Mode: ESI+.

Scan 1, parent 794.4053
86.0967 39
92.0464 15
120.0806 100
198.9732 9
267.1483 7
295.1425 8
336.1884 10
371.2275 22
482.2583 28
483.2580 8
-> By mass alone: 120.0806 C8H10N+, 86.0967 C5H12N+. Possible markers: 120.0806 (phenylalanine immonium), 86.0967 (leucine or isoleucine immonium). Observed at 13.6 min.

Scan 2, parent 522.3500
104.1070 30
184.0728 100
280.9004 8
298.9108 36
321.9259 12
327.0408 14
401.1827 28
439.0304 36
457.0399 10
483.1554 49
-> By mass alone: 104.1070 C5H14NO+. Possible markers: 104.1070 (choline). Observed at 13.5 min.

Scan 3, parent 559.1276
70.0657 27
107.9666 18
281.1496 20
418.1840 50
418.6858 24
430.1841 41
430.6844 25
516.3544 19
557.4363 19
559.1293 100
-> By mass alone: 70.0657 C4H8N+. Possible markers: 70.0657 (proline immonium). Observed at 13.9 min.

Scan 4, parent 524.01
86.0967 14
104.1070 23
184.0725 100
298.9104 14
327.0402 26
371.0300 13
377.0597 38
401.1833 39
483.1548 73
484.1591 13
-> By mass alone: 104.1070 C5H14NO+, 86.0967 C5H12N+. Possible markers: 104.1070 (choline). Observed at 13.5 min.

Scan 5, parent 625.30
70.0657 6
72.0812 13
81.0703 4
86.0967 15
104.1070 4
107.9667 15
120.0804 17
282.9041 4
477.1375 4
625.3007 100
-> By mass alone: 120.0804 C8H10N+, 104.1070 C5H14NO+, 86.0967 C5H12N+, 81.0703 C6H9+, 72.0812 C4H10N+, 70.0657 C4H8N+. Possible markers: 120.0804 (phenylalanine immonium), 104.1070 (choline), 86.0967 (leucine or isoleucine immonium). Observed at 13.6 min.

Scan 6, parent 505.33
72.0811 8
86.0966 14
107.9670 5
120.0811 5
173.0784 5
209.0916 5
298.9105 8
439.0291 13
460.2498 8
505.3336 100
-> By mass alone: 120.0811 C8H10N+, 86.0966 C5H12N+, 72.0811 C4H10N+. Possible markers: 120.0811 (phenylalanine immonium), 86.0966 (leucine or isoleucine immonium). Observed at 13.5 min.

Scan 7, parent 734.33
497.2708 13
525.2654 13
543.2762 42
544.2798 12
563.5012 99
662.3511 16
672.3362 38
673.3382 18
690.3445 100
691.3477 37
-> Unassigned. Observed at 13.9 min.

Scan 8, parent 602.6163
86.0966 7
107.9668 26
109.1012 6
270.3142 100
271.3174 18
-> By mass alone: 109.1012 C8H13+, 86.0966 C5H12N+. Observed at 14.2 min.

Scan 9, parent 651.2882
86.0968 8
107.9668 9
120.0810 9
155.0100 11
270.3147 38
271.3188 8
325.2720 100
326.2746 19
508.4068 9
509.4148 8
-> By mass alone: 120.0810 C8H10N+, 86.0968 C5H12N+. Observed at 14.1 min.

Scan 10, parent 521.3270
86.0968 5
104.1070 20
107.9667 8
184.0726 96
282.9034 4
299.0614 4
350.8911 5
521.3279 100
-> By mass alone: 104.1070 C5H14NO+, 86.0968 C5H12N+. Possible markers: 104.1070 (choline). Observed at 13.7 min.

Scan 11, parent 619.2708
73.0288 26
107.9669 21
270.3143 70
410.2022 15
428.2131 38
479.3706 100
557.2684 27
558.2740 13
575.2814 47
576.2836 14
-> By mass alone: 73.0288 C3H5O2+. Observed at 14.1 min.

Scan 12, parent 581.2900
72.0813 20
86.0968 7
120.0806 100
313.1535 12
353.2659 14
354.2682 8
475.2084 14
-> By mass alone: 120.0806 C8H10N+, 86.0968 C5H12N+, 72.0813 C4H10N+. Possible markers: 120.0806 (phenylalanine immonium). Observed at 13.9 min.

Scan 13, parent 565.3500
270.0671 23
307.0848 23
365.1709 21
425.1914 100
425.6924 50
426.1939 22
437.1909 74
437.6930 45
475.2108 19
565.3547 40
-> No annotation. Observed at 13.7 min.

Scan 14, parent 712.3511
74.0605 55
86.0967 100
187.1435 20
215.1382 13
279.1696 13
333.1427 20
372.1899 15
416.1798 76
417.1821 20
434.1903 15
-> By mass alone: 86.0967 C5H12N+, 74.0605 C3H8NO+. Possible markers: 86.0967 (leucine or isoleucine immonium). Observed at 13.8 min.

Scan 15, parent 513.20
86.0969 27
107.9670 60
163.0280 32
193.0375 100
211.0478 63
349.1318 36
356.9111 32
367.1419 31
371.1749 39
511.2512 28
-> By mass alone: 86.0969 C5H12N+. Possible markers: 86.0969 (leucine or isoleucine immonium). Observed at 13.8 min.

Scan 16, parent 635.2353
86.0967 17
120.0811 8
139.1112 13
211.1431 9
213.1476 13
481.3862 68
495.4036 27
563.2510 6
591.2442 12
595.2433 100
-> By mass alone: 120.0811 C8H10N+, 86.0967 C5H12N+. Possible markers: 86.0967 (leucine or isoleucine immonium). Observed at 13.9 min.

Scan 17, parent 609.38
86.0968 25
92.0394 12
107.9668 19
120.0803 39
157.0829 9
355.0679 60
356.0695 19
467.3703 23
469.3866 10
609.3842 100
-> By mass alone: 86.0968 C5H12N+. Possible markers: 86.0968 (leucine or isoleucine immonium). Observed at 13.7 min.

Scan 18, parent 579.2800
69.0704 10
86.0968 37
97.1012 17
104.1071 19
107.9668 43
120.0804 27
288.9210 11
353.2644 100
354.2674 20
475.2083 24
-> By mass alone: 120.0804 C8H10N+, 104.1071 C5H14NO+, 97.1012 C7H13+, 86.0968 C5H12N+, 69.0704 C5H9+. Possible markers: 120.0804 (phenylalanine immonium), 104.1071 (choline), 86.0968 (leucine or isoleucine immonium). Observed at 13.7 min.

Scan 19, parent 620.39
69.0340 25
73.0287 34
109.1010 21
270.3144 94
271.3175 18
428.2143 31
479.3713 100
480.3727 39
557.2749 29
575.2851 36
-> By mass alone: 109.1010 C8H13+, 73.0287 C3H5O2+, 69.0340 C4H5O+. Observed at 14.1 min.

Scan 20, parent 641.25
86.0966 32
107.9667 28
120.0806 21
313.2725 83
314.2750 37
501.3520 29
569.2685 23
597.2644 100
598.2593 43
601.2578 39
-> By mass alone: 120.0806 C8H10N+, 86.0966 C5H12N+. Possible markers: 120.0806 (phenylalanine immonium), 86.0966 (leucine or isoleucine immonium). Observed at 13.9 min.

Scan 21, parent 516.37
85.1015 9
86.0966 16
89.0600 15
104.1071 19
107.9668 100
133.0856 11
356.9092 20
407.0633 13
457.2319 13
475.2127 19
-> By mass alone: 104.1071 C5H14NO+, 89.0600 C4H9O2+, 86.0966 C5H12N+, 85.1015 C6H13+. Possible markers: 104.1071 (choline), 89.0600 (polyethylene glycol unit), 86.0966 (leucine or isoleucine immonium). Observed at 13.7 min.

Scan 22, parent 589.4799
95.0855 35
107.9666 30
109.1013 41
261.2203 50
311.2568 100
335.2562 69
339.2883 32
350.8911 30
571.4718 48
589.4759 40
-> By mass alone: 109.1013 C8H13+, 95.0855 C7H11+. Observed at 13.8 min.

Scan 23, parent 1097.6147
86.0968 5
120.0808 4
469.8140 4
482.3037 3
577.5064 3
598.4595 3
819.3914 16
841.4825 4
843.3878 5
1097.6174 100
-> By mass alone: 120.0808 C8H10N+, 86.0968 C5H12N+. Possible markers: 120.0808 (phenylalanine immonium), 86.0968 (leucine or isoleucine immonium). Observed at 13.5 min.

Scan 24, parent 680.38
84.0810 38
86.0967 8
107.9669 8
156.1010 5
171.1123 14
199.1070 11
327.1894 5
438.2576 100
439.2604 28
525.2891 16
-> By mass alone: 86.0967 C5H12N+, 84.0810 C5H10N+. Possible markers: 84.0810 (lysine or pipecolate immonium). Observed at 13.6 min.

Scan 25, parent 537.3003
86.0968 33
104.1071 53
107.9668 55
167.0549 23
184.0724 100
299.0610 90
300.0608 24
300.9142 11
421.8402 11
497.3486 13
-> By mass alone: 104.1071 C5H14NO+, 86.0968 C5H12N+. Possible markers: 104.1071 (choline). Observed at 14.0 min.

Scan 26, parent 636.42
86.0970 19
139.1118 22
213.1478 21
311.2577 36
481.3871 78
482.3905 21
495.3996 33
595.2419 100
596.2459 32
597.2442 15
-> By mass alone: 86.0970 C5H12N+. Possible markers: 86.0970 (leucine or isoleucine immonium). Observed at 13.9 min.

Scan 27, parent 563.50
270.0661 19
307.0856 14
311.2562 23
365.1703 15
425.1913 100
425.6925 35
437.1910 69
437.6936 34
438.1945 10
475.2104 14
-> No confident match or formula. Observed at 13.7 min.

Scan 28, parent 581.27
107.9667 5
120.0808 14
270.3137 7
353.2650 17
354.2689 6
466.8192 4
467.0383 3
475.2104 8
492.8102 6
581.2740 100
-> By mass alone: 120.0808 C8H10N+. Possible markers: 120.0808 (phenylalanine immonium). Observed at 14.3 min.

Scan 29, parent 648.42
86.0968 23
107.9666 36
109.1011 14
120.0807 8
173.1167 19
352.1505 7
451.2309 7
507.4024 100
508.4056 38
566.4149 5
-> By mass alone: 120.0807 C8H10N+, 109.1011 C8H13+, 86.0968 C5H12N+. Possible markers: 86.0968 (leucine or isoleucine immonium). Observed at 13.8 min.

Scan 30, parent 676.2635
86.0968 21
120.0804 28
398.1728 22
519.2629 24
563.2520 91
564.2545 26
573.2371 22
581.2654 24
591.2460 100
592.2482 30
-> By mass alone: 120.0804 C8H10N+, 86.0968 C5H12N+. Possible markers: 120.0804 (phenylalanine immonium), 86.0968 (leucine or isoleucine immonium). Observed at 13.9 min.

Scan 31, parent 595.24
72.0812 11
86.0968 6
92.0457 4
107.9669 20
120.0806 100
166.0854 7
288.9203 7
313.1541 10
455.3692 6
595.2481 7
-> By mass alone: 120.0806 C8H10N+, 86.0968 C5H12N+, 72.0812 C4H10N+. Possible markers: 120.0806 (phenylalanine immonium). Observed at 14.0 min.

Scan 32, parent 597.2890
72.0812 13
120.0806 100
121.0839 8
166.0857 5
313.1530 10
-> By mass alone: 120.0806 C8H10N+, 72.0812 C4H10N+. Possible markers: 120.0806 (phenylalanine immonium). Observed at 13.9 min.

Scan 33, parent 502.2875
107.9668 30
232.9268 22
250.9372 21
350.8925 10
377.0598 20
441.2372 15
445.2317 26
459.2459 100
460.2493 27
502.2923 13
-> No confident match or formula. Observed at 13.5 min.

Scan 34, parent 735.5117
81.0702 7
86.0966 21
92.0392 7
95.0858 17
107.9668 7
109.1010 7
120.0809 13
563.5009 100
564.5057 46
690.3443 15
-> By mass alone: 120.0809 C8H10N+, 109.1010 C8H13+, 95.0858 C7H11+, 86.0966 C5H12N+, 81.0702 C6H9+. Observed at 13.8 min.

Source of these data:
Organism or sample type: Nostoc punctiforme
Instrument: Q Exactive
Study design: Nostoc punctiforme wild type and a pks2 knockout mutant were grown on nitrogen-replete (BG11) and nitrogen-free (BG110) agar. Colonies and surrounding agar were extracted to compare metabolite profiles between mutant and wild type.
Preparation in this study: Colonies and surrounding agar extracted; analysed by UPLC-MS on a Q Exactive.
Sample: extract: agar surrounding colonies; strain: ATCC 29133 (PCC 73102); genotype: pks2 knockout
Dataset: Nostoc punctiforme ATCC 29133
Accession: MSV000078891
